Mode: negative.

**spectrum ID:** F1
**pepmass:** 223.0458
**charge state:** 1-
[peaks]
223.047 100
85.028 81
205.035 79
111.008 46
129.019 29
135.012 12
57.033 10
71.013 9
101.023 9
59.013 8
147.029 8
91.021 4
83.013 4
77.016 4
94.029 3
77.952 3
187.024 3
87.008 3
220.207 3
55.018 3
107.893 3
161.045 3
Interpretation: Mass differences fit H2O to 205.035. Ion formula C7H11O8-; adduct and structure open. Another ion of the same compound would help confirm this. Observed at 758 s.

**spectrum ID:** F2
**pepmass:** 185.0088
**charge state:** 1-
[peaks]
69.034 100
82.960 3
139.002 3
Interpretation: Ion formula C7H5O6-; adduct and structure open. A better scan would help confirm this. Observed at 812 s.

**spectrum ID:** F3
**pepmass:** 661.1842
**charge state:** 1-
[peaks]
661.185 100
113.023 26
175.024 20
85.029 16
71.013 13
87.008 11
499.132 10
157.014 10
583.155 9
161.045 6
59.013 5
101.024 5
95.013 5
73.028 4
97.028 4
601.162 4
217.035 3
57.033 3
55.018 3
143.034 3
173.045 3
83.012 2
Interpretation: Mass differences fit C2H4O2 to 601.162, C6H10O5 to 499.132. Observed at 830 s.

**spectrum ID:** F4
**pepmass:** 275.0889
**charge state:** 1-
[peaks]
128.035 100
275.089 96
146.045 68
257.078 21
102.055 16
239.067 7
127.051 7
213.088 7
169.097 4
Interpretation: Mass differences fit H2O to 257.078, C5H7NO3 to 146.045. Observed at 876 s.

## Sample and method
Organism: Homo sapiens
Instrument: Thermo Q Exactive HF hybrid Orbitrap
Sample: material: feces; time: infancy; clinical group: peanut allergic; allergic infant: Allergic infant; chromatography: HILIC; SeQuant ZIC-pHILIC (150 x 2.1 mm,5um)
Title: Stool global metabolite levels in peanut allergy (Part 2)
Repository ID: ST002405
